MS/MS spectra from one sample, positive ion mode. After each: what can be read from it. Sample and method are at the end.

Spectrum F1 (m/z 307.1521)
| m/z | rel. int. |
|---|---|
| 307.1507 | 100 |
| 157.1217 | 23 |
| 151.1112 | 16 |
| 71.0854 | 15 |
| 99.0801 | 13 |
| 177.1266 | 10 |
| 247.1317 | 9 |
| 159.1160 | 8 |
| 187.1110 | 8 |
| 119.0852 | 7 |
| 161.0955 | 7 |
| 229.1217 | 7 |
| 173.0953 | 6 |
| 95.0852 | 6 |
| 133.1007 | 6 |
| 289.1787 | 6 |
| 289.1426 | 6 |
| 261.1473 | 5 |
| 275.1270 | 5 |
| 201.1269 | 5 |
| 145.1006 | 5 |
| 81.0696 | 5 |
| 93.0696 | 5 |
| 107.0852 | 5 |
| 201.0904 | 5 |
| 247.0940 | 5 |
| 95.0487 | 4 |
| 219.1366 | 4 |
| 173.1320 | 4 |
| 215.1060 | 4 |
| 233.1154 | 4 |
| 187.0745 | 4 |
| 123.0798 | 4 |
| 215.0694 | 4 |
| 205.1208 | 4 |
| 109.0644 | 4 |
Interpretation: Losses from the precursor: CH2O2 to 261.1473, C2H4O2 to 247.1317, C6H10O4 to 161.0955, C6H10O5 to 145.1006. By mass alone: 173.1320 C13H17+, 159.1160 C12H15+, 157.1217 C9H17O2+, 151.1112 C10H15O+, 145.1006 C11H13+, 133.1007 C10H13+, 123.0798 C8H11O+, 119.0852 C9H11+, 109.0644 C7H9O+, 107.0852 C8H11+, 99.0801 C6H11O+, 95.0852 C7H11+, 95.0487 C6H7O+, 93.0696 C7H9+, 81.0696 C6H9+, 71.0854 C5H11+. Ranked ion formulas (unconfirmed): C15H24NaO5+ (score 0.13, explains 84%). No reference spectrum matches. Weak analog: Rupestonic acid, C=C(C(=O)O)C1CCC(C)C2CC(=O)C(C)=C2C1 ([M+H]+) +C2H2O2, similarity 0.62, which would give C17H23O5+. Observed at 513 s.

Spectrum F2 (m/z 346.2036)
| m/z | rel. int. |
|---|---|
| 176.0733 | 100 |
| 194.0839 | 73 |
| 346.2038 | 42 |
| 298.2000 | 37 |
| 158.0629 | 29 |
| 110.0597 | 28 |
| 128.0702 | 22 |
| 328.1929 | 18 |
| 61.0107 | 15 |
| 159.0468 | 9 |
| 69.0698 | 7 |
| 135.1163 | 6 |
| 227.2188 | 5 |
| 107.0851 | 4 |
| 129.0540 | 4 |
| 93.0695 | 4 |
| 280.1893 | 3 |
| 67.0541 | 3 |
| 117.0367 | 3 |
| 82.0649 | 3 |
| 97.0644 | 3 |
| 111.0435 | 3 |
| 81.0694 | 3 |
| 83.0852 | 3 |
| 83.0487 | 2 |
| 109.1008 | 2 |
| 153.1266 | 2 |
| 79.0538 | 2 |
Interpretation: Ion formula probably C17H32NO4S+. (p = 0.87). Observed at 512 s.
Fragment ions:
- 61.0107 = C2H5S+
- 69.0698 = C5H9+
- 107.0851 = C8H11+
- 110.0597 = C6H8NO+
- 128.0702 = C6H10NO2+
- 135.1163 = C10H15+
- 158.0629 = C7H12NOS+
- 159.0468 = C7H11O2S+
- 176.0733 = C7H14NO2S+
- 194.0839 = C7H16NO3S+
- 298.2000 = C16H28NO4+ loss of CH4S
- 328.1929 = C17H30NO3S+ loss of H2O
- 346.2038 = C17H32NO4S+ (precursor)

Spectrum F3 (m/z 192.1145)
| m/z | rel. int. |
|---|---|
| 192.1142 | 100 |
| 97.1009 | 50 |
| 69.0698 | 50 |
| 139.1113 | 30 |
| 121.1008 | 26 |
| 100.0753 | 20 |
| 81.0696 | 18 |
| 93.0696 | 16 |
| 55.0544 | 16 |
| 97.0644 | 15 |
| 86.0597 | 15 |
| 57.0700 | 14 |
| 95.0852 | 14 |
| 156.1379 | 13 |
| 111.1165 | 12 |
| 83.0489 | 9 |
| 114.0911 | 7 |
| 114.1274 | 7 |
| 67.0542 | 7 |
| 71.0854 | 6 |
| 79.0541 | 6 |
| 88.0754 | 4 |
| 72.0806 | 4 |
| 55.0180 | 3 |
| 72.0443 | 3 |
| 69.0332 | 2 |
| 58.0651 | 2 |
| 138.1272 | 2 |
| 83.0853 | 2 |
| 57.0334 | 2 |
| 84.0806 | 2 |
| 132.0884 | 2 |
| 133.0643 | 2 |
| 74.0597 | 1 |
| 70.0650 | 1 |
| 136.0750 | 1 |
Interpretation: Losses from the precursor: HCl to 156.1379. By mass alone: 156.1379 C9H18NO+, 139.1113 C9H15O+, 121.1008 C9H13+, 114.1274 C7H16N+, 114.0911 C6H12NO+, 111.1165 C8H15+, 100.0753 C5H10NO+, 97.1009 C7H13+, 97.0644 C6H9O+, 95.0852 C7H11+, 93.0696 C7H9+, 88.0754 C4H10NO+, 86.0597 C4H8NO+, 83.0489 C5H7O+, 81.0696 C6H9+, 79.0541 C6H7+, 72.0806 C4H10N+, 72.0443 C3H6NO+, 71.0854 C5H11+, 69.0698 C5H9+, 67.0542 C5H7+, 57.0700 C4H9+, 55.0544 C4H7+, 55.0180 C3H3O+. Formula: undetermined. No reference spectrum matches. Observed at 496 s.

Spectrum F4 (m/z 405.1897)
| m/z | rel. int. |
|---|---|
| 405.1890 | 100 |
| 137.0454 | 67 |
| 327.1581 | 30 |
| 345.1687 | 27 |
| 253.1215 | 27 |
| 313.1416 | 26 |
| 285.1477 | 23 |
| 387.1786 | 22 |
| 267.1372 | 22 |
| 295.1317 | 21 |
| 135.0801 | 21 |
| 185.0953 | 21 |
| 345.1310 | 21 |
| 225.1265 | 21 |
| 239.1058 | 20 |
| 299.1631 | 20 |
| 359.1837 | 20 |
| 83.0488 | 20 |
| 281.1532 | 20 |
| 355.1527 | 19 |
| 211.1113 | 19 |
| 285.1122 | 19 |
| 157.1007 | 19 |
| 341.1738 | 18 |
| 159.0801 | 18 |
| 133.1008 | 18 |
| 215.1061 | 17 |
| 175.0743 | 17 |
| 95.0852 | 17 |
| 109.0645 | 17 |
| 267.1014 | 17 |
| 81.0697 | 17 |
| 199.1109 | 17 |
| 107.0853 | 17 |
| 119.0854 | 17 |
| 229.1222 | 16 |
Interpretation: Ion C22H29O7+, likely [M+H]+ of C22H28O7; structure open. (p = 0.82). Observed at 498 s.
Fragment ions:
- 81.0697 = C6H9+
- 83.0488 = C5H7O+
- 95.0852 = C7H11+
- 107.0853 = C8H11+
- 109.0645 = C7H9O+
- 119.0854 = C9H11+
- 133.1008 = C10H13+
- 135.0801 = C9H11O+
- 157.1007 = C12H13+
- 159.0801 = C11H11O+
- 175.0743 = C11H11O2+
- 185.0953 = C13H13O+
- 199.1109 = C14H15O+
- 211.1113 = C15H15O+
- 215.1061 = C14H15O2+
- 225.1265 = C16H17O+
- 229.1222 = C15H17O2+
- 239.1058 = C16H15O2+
- 253.1215 = C17H17O2+
- 267.1372 = C18H19O2+
- 281.1532 = C19H21O2+
- 285.1122 = C17H17O4+
- 285.1477 = C18H21O3+
- 295.1317 = C19H19O3+
- 299.1631 = C19H23O3+
- 313.1416 = C19H21O4+ loss of C3H8O3
- 327.1581 = C20H23O4+ loss of C2H6O3
- 341.1738 = C21H25O4+ loss of CH2O2 + H2O
- 345.1687 = C20H25O5+ loss of C2H4O2
- 355.1527 = C21H23O5+ loss of CH6O2
- 359.1837 = C21H27O5+ loss of CH2O2
- 387.1786 = C22H27O6+ loss of H2O
- 405.1890 = C22H29O7+ (precursor)
Possible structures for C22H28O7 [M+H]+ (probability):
- 0.04 COC1=CC(C)C2CC3OC(=O)CC4C(CO)=C(OC)C(=O)C(C2(C)C1=O)C34C
- 0.04 COC1=CC(C)C2C(O)C3OC(=O)CC4C(C)=C(OC)C(=O)C(C2(C)C1=O)C43C (in silico)
- 0.03 COC1=C(OC)C(=O)C2(C)C(C1)CC1OC(=O)CC3C(C)=C(OC)C(=O)C2C13C
- 0.89 none of these

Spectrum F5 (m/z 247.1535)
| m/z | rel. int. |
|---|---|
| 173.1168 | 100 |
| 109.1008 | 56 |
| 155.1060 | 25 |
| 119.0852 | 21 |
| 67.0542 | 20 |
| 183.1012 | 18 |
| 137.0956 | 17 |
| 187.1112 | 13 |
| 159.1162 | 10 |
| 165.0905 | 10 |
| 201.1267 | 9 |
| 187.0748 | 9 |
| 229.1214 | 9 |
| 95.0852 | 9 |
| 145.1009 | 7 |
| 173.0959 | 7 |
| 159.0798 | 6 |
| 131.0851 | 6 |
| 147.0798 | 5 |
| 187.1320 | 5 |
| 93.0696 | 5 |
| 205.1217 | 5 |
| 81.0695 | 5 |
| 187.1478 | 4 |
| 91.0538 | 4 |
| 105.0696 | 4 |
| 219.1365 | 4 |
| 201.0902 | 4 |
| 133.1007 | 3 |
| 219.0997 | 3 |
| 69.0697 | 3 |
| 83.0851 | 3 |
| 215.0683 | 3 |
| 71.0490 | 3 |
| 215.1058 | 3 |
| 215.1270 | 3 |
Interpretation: Tentatively dimethyl 2-hydroxydecanedioate, COC(=O)CCCCCCCC(O)C(=O)OC or a related isomer (C12H22O5, [M+H]+). (p = 0.51). Observed at 495 s.
Fragment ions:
- 67.0542 = C5H7+
- 81.0695 = C6H9+
- 91.0538 = C7H7+
- 93.0696 = C7H9+
- 95.0852 = C7H11+
- 105.0696 = C8H9+
- 109.1008 = C8H13+
- 119.0852 = C9H11+
- 131.0851 = C10H11+
- 137.0956 = C9H13O+
- 145.1009 = C11H13+
- 147.0798 = C10H11O+
- 155.1060 = C9H15O2+ loss of C3H8O3
- 159.0798 = C11H11O+ loss of CH12O4
- 165.0905 = C10H13O2+ loss of C2H10O3
- 173.1168 = C9H17O3+ loss of C3H6O2
- 183.1012 = C10H15O3+ loss of C2H8O2
- 187.1320 = C10H19O3+ loss of C2H4O2
Possible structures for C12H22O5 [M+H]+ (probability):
- 0.24 dimethyl 2-hydroxydecanedioate, COC(=O)CCCCCCCC(O)C(=O)OC
- 0.76 none of these

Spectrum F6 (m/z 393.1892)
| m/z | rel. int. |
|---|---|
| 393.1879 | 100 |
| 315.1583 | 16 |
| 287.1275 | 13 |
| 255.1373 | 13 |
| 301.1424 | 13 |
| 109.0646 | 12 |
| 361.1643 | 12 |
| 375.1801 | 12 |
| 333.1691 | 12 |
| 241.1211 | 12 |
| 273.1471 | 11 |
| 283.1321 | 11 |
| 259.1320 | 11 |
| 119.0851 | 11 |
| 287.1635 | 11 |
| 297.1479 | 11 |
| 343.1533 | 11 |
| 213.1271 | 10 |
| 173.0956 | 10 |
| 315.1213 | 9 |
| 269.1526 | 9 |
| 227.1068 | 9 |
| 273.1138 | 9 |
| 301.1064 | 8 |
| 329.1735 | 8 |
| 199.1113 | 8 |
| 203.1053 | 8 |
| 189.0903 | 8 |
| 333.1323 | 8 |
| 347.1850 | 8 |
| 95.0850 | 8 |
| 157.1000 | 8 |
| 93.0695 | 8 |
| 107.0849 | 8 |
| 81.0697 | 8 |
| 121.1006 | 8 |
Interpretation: Ion C21H29O7+, likely [M+H]+ of C21H28O7; structure open. (p = 0.85). Observed at 518 s.
Fragment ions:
- 81.0697 = C6H9+
- 93.0695 = C7H9+
- 95.0850 = C7H11+
- 107.0849 = C8H11+
- 109.0646 = C7H9O+
- 119.0851 = C9H11+
- 121.1006 = C9H13+
- 157.1000 = C12H13+
- 173.0956 = C12H13O+
- 189.0903 = C12H13O2+
- 199.1113 = C14H15O+
- 203.1053 = C13H15O2+
- 213.1271 = C15H17O+
- 227.1068 = C15H15O2+
- 241.1211 = C16H17O2+
- 255.1373 = C17H19O2+
- 259.1320 = C16H19O3+
- 269.1526 = C18H21O2+
- 273.1471 = C17H21O3+
- 283.1321 = C18H19O3+
- 287.1275 = C17H19O4+
- 287.1635 = C18H23O3+
- 297.1479 = C19H21O3+ loss of C2H8O4
- 301.1424 = C18H21O4+ loss of C3H8O3
- 315.1213 = C18H19O5+ loss of C3H10O2
- 315.1583 = C19H23O4+ loss of C2H6O3
- 329.1735 = C20H25O4+ loss of CH2O2 + H2O
- 333.1323 = C18H21O6+ loss of C3H8O
- 333.1691 = C19H25O5+ loss of C2H4O2
- 343.1533 = C20H23O5+ loss of CH6O2
- 347.1850 = C20H27O5+ loss of CH2O2
- 361.1643 = C20H25O6+ loss of CH4O
- 375.1801 = C21H27O6+ loss of H2O
- 393.1879 = C21H29O7+ (precursor)

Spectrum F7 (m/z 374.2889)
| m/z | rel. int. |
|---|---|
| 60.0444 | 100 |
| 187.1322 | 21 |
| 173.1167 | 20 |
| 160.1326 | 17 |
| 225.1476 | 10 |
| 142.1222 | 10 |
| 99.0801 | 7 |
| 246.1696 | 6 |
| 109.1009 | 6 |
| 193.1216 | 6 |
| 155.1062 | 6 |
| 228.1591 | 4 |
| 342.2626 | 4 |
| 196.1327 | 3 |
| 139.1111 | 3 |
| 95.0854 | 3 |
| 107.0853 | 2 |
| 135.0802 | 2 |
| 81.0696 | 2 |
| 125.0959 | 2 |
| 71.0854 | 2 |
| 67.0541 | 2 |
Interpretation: Ion C20H40NO5+, likely [M+H]+ of C20H39NO5; structure open. (p = 0.75). Observed at 518 s.
Fragment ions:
- 60.0444 = C2H6NO+
- 99.0801 = C6H11O+
- 109.1009 = C8H13+
- 142.1222 = C8H16NO+
- 155.1062 = C9H15O2+
- 160.1326 = C8H18NO2+
- 173.1167 = C9H17O3+
- 187.1322 = C10H19O3+
- 193.1216 = C12H17O2+
- 228.1591 = C12H22NO3+
- 246.1696 = C12H24NO4+

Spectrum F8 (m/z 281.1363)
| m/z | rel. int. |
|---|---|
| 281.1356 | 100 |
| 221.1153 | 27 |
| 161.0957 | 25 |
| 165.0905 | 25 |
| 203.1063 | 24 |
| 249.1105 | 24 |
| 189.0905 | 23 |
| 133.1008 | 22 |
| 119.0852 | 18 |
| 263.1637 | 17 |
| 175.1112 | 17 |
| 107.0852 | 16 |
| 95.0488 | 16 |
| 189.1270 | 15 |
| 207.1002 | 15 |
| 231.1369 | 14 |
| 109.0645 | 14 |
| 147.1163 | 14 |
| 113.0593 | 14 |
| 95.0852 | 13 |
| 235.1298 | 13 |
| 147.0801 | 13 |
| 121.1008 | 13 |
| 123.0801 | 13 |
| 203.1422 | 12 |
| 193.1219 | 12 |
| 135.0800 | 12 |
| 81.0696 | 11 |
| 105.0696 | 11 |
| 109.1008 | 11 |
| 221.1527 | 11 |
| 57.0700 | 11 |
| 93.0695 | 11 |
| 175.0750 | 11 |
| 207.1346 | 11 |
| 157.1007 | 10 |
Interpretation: Ion C13H22NaO5+, likely [M+Na]+ of C13H22O5; structure open. Another ion of the same compound would help confirm this. (p = 0.71). Observed at 504 s.
Fragment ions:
- 57.0700 = C4H9+
- 81.0696 = C6H9+
- 93.0695 = C7H9+
- 95.0488 = C6H7O+
- 95.0852 = C7H11+
- 105.0696 = C8H9+
- 107.0852 = C8H11+
- 109.0645 = C7H9O+
- 109.1008 = C8H13+
- 113.0593 = C6H9O2+
- 119.0852 = C9H11+
- 121.1008 = C9H13+
- 123.0801 = C8H11O+
- 133.1008 = C10H13+
- 135.0800 = C9H11O+
- 147.0801 = C10H11O+
- 147.1163 = C11H15+
- 157.1007 = C12H13+
- 161.0957 = C11H13O+
- 165.0905 = C10H13O2+
- 175.0750 = C11H11O2+
- 175.1112 = C12H15O+
- 189.0905 = C12H13O2+ loss of CH9NaO3
- 189.1270 = C13H17O+ loss of H5NaO4
- 193.1219 = C12H17O2+ loss of CH5NaO3
- 203.1063 = C13H15O2+ loss of H7NaO3
- 207.1002 = C12H15O3+ loss of CH7NaO2
- 207.1346 = C11H20NaO2+ loss of C2H2O3
- 221.1153 = C11H18NaO3+ loss of C2H4O2
- 235.1298 = C12H20NaO3+ loss of CH2O2
- 281.1356 = C13H22NaO5+ (precursor)

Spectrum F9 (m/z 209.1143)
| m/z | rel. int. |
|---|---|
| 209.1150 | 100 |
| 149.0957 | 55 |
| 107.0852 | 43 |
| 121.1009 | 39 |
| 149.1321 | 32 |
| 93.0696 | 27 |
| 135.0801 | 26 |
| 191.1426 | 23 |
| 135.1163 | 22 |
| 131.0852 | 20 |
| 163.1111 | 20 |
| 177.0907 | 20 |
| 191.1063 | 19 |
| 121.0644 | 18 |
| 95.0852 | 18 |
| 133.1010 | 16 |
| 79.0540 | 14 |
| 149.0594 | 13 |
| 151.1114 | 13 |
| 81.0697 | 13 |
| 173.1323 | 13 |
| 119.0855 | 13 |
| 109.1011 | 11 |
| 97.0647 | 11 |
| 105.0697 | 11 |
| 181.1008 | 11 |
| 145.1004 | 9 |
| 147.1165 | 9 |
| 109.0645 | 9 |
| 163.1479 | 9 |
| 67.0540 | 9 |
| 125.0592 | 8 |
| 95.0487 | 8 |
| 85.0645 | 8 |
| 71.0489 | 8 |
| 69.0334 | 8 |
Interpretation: Ion C10H18NaO3+, likely [M+Na]+ of C10H18O3; structure open. (p = 0.74). Observed at 501 s.
Fragment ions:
- 67.0540 = C5H7+
- 69.0334 = C4H5O+
- 71.0489 = C4H7O+
- 79.0540 = C6H7+
- 81.0697 = C6H9+
- 85.0645 = C5H9O+
- 93.0696 = C7H9+
- 95.0487 = C6H7O+
- 95.0852 = C7H11+
- 97.0647 = C6H9O+
- 105.0697 = C8H9+
- 107.0852 = C8H11+
- 109.0645 = C7H9O+
- 109.1011 = C8H13+
- 119.0855 = C9H11+ loss of CH7NaO3
- 121.0644 = C8H9O+ loss of C2H9NaO2
- 121.1009 = C9H13+ loss of CH5NaO3
- 125.0592 = C7H9O2+ loss of C3H9NaO
- 131.0852 = C10H11+ loss of H7NaO3
- 133.1010 = C10H13+ loss of H5NaO3
- 135.0801 = C9H11O+ loss of CH7NaO2
- 135.1163 = C10H15+ loss of H3NaO3
- 149.0957 = C10H13O+ loss of H5NaO2
- 151.1114 = C10H15O+ loss of H3NaO2
- 209.1150 = C10H18NaO3+ (precursor)

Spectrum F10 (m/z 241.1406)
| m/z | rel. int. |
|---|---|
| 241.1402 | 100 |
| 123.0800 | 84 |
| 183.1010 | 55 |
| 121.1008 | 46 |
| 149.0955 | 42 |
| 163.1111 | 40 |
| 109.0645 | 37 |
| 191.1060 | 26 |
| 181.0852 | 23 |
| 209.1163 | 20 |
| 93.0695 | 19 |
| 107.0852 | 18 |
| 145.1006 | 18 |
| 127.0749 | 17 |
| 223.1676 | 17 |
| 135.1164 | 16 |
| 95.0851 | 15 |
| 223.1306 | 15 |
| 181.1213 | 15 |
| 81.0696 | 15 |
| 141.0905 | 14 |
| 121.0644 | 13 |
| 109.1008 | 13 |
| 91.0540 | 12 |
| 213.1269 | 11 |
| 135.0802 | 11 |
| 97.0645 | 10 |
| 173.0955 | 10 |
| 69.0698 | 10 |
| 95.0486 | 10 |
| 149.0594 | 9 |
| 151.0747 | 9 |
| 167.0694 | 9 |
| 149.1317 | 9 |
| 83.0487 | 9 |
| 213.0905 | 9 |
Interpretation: [M+Na]+ of C11H22O4; best candidate, uncertain: 2-(2-hydroxyethoxy)ethyl heptanoate, CCCCCCC(=O)OCCOCCO. Another ion of the same compound would help confirm this. (p = 0.60). Observed at 506 s.
Fragment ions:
- 69.0698 = C5H9+
- 81.0696 = C6H9+
- 83.0487 = C5H7O+
- 91.0540 = C7H7+
- 93.0695 = C7H9+
- 95.0486 = C6H7O+
- 95.0851 = C7H11+
- 97.0645 = C6H9O+
- 107.0852 = C8H11+
- 109.0645 = C7H9O+
- 109.1008 = C8H13+
- 121.0644 = C8H9O+
- 121.1008 = C9H13+
- 123.0800 = C8H11O+
- 127.0749 = C7H11O2+
- 135.0802 = C9H11O+
- 135.1164 = C10H15+
- 141.0905 = C8H13O2+
- 145.1006 = C11H13+ loss of H9NaO4
- 149.0955 = C10H13O+ loss of CH9NaO3
- 149.1317 = C11H17+ loss of H5NaO4
- 163.1111 = C11H15O+ loss of H7NaO3
- 181.1213 = C11H17O2+ loss of H5NaO2
- 223.1306 = C11H20NaO3+ loss of H2O
- 241.1402 = C11H22NaO4+ (precursor)

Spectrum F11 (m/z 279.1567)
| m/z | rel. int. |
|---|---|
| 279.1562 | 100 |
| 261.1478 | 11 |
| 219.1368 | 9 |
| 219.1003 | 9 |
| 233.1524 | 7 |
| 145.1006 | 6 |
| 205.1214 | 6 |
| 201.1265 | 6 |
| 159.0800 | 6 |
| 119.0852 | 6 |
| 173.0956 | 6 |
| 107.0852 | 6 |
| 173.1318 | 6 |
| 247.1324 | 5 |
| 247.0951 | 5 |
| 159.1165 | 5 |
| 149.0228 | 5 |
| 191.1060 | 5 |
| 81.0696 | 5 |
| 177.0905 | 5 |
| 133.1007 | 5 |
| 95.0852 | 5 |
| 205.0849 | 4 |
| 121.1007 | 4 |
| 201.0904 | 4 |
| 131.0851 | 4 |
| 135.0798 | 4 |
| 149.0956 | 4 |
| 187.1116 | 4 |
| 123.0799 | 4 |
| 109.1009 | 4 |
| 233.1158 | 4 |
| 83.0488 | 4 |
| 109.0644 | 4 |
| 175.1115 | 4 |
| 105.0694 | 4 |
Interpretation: Ion formula probably C14H24NaO4+. Another ion of the same compound would help confirm this. (p = 0.89). Observed at 517 s.
Fragment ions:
- 81.0696 = C6H9+
- 83.0488 = C5H7O+
- 95.0852 = C7H11+
- 105.0694 = C8H9+
- 107.0852 = C8H11+
- 109.0644 = C7H9O+
- 109.1009 = C8H13+
- 119.0852 = C9H11+
- 121.1007 = C9H13+
- 123.0799 = C8H11O+
- 131.0851 = C10H11+
- 133.1007 = C10H13+
- 135.0798 = C9H11O+
- 145.1006 = C11H13+
- 149.0956 = C10H13O+
- 159.0800 = C11H11O+
- 159.1165 = C12H15+
- 173.0956 = C12H13O+
- 173.1318 = C13H17+
- 175.1115 = C12H15O+
- 177.0905 = C11H13O2+
- 187.1116 = C13H15O+ loss of CH9NaO3
- 191.1060 = C12H15O2+ loss of C2H9NaO2
- 201.1265 = C14H17O+ loss of H7NaO3
- 205.1214 = C13H17O2+ loss of CH7NaO2
- 219.1368 = C14H19O2+ loss of H5NaO2
- 279.1562 = C14H24NaO4+ (precursor)

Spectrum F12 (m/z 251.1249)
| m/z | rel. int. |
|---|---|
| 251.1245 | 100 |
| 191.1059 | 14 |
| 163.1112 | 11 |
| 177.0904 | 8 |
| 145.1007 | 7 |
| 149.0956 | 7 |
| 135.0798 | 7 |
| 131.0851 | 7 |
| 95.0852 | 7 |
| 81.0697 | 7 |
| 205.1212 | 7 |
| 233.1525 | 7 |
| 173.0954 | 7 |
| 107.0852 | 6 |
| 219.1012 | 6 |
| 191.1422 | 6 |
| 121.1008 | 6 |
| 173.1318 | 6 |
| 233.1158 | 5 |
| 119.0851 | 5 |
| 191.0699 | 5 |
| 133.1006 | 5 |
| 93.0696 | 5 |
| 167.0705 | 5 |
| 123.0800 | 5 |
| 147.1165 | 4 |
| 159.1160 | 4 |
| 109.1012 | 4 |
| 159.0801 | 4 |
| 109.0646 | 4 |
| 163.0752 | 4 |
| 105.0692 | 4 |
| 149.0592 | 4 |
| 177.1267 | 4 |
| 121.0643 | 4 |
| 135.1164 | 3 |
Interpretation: Ion formula probably C12H20NaO4+. (p = 0.60). Observed at 522 s.
Fragment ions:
- 81.0697 = C6H9+
- 93.0696 = C7H9+
- 95.0852 = C7H11+
- 105.0692 = C8H9+
- 107.0852 = C8H11+
- 109.0646 = C7H9O+
- 109.1012 = C8H13+
- 119.0851 = C9H11+
- 121.0643 = C8H9O+
- 121.1008 = C9H13+
- 123.0800 = C8H11O+
- 131.0851 = C10H11+
- 133.1006 = C10H13+
- 135.0798 = C9H11O+
- 135.1164 = C10H15+
- 145.1007 = C11H13+
- 147.1165 = C11H15+
- 149.0592 = C9H9O2+
- 149.0956 = C10H13O+
- 159.0801 = C11H11O+ loss of CH9NaO3
- 159.1160 = C12H15+ loss of H5NaO4
- 163.0752 = C10H11O2+ loss of C2H9NaO2
- 163.1112 = C11H15O+ loss of CH5NaO3
- 167.0705 = C9H11O3+ loss of C3H9NaO
- 173.0954 = C12H13O+ loss of H7NaO3
- 177.0904 = C11H13O2+ loss of CH7NaO2
- 177.1267 = C12H17O+ loss of H3NaO3
- 191.1059 = C12H15O2+ loss of H5NaO2
- 251.1245 = C12H20NaO4+ (precursor)

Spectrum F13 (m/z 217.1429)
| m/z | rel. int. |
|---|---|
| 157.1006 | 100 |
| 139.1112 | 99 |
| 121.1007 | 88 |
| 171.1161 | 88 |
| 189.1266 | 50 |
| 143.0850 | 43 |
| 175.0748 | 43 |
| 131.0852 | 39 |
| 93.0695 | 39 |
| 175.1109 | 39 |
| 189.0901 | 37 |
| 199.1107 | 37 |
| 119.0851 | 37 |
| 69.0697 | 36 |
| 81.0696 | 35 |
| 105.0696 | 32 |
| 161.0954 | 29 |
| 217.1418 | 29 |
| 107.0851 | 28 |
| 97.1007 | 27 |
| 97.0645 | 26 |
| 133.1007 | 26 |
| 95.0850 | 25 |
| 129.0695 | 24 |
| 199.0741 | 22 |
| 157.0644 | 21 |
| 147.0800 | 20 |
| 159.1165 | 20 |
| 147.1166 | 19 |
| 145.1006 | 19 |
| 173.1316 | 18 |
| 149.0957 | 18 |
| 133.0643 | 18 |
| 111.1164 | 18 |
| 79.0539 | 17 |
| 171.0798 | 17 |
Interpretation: Ion C11H21O4+, likely [M+H]+ of C11H20O4; structure open. (p = 0.78). Observed at 513 s.
Fragment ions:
- 69.0697 = C5H9+
- 79.0539 = C6H7+
- 81.0696 = C6H9+
- 93.0695 = C7H9+
- 95.0850 = C7H11+
- 97.0645 = C6H9O+
- 97.1007 = C7H13+
- 105.0696 = C8H9+
- 107.0851 = C8H11+
- 111.1164 = C8H15+
- 119.0851 = C9H11+ loss of C2H10O4
- 121.1007 = C9H13+ loss of C2H8O4
- 129.0695 = C10H9+ loss of CH12O4
- 131.0852 = C10H11+ loss of CH10O4
- 133.0643 = C9H9O+ loss of C2H12O3
- 133.1007 = C10H13+ loss of CH8O4
- 139.1112 = C9H15O+ loss of C2H6O3
- 145.1006 = C11H13+ loss of H8O4
- 147.0800 = C10H11O+ loss of CH10O3
- 149.0957 = C10H13O+ loss of CH8O3
- 217.1418 = C11H21O4+ (precursor)

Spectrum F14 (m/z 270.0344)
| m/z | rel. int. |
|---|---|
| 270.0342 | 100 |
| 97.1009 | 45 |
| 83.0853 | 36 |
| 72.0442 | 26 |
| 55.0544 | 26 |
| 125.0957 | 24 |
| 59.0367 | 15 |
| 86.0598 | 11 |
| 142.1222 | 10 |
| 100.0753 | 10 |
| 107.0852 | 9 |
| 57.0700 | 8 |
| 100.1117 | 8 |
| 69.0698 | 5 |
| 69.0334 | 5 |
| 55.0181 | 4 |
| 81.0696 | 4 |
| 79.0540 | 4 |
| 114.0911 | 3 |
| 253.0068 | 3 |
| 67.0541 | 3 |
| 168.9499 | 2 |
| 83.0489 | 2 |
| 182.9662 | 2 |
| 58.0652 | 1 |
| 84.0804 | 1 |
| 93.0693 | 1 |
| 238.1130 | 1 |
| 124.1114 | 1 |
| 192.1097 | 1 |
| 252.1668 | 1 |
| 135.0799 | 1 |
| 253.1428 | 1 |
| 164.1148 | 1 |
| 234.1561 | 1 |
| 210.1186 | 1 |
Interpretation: Ranked ion formulas (unconfirmed): C12H13ClNO2S+ (score 0.88, explains 88%). If right, neutral C12H12ClNO2S, [M+H]+. If C12H13ClNO2S+: assigned ions: 182.9662 C8H4ClOS+, 107.0852 C8H11+, 100.0753 C5H10NO+, 86.0598 C4H8NO+, 83.0853 C6H11+, 83.0489 C5H7O+, 81.0696 C6H9+, 79.0540 C6H7+, 72.0442 C3H6NO+, 69.0698 C5H9+, 69.0334 C4H5O+, 67.0541 C5H7+, 57.0700 C4H9+, 55.0544 C4H7+, 55.0181 C3H3O+. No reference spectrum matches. Observed at 499 s.

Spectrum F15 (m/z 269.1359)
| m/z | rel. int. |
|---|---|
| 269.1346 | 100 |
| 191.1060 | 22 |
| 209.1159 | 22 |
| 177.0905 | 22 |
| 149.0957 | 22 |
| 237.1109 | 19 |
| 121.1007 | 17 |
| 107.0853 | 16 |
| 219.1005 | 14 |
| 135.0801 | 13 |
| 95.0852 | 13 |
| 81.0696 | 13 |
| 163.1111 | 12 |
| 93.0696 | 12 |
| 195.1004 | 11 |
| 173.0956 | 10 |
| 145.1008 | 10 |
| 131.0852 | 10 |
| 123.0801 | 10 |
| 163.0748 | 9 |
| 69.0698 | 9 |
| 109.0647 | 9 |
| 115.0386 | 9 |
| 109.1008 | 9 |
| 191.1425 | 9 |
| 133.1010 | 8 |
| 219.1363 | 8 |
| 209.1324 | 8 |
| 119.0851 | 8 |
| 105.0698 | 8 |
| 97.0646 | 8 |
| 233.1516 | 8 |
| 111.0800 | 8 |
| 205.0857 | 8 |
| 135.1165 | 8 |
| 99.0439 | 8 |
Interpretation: Ion formula probably C12H22NaO5+. Another ion of the same compound would help confirm this. (p = 0.84). Observed at 496 s.
Fragment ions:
- 69.0698 = C5H9+
- 81.0696 = C6H9+
- 93.0696 = C7H9+
- 95.0852 = C7H11+
- 97.0646 = C6H9O+
- 99.0439 = C5H7O2+
- 105.0698 = C8H9+
- 107.0853 = C8H11+
- 109.0647 = C7H9O+
- 109.1008 = C8H13+
- 111.0800 = C7H11O+
- 115.0386 = C5H7O3+
- 119.0851 = C9H11+
- 121.1007 = C9H13+
- 123.0801 = C8H11O+
- 131.0852 = C10H11+
- 133.1010 = C10H13+
- 135.0801 = C9H11O+
- 135.1165 = C10H15+
- 145.1008 = C11H13+
- 149.0957 = C10H13O+
- 163.0748 = C10H11O2+
- 163.1111 = C11H15O+
- 173.0956 = C12H13O+ loss of H9NaO4
- 177.0905 = C11H13O2+ loss of CH9NaO3
- 191.1060 = C12H15O2+ loss of H7NaO3
- 195.1004 = C11H15O3+ loss of CH7NaO2
- 209.1159 = C12H17O3+ loss of H5NaO2
- 269.1346 = C12H22NaO5+ (precursor)

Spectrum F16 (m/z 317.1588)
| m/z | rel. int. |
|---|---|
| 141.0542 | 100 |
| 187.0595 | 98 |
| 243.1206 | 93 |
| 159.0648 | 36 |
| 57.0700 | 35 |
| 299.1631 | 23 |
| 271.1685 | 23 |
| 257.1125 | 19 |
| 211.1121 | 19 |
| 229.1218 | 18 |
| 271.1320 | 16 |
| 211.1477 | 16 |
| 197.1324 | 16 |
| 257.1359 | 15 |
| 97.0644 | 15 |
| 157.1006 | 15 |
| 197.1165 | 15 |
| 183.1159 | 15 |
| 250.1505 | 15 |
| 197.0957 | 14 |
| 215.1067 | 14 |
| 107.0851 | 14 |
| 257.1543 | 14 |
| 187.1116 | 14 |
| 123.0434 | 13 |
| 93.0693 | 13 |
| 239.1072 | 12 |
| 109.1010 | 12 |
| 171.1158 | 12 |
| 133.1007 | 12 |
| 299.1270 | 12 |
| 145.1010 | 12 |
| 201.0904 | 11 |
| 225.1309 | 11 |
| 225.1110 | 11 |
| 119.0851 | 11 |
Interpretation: Ion formula C15H25O7+; adduct and structure open. This scan alone may not settle the call. (p = 0.91). Observed at 497 s.
Fragment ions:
- 57.0700 = C4H9+
- 93.0693 = C7H9+
- 97.0644 = C6H9O+
- 107.0851 = C8H11+
- 109.1010 = C8H13+
- 119.0851 = C9H11+
- 123.0434 = C7H7O2+
- 133.1007 = C10H13+
- 141.0542 = C7H9O3+
- 145.1010 = C11H13+
- 157.1006 = C12H13+
- 159.0648 = C7H11O4+
- 171.1158 = C13H15+
- 183.1159 = C14H15+
- 187.0595 = C8H11O5+
- 187.1116 = C13H15O+
- 197.0957 = C14H13O+
- 197.1165 = C11H17O3+
- 201.0904 = C13H13O2+
- 215.1067 = C14H15O2+
- 225.1110 = C12H17O4+ loss of C3H8O3

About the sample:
Source given for the study: environmental samples
Study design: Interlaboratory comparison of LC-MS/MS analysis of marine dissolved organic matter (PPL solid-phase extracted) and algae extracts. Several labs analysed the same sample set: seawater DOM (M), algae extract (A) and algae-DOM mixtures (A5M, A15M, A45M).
Run details: extract: PPL solid-phase extraction; method: laboratory 16; material: algae extract 15% in marine DOM
Project: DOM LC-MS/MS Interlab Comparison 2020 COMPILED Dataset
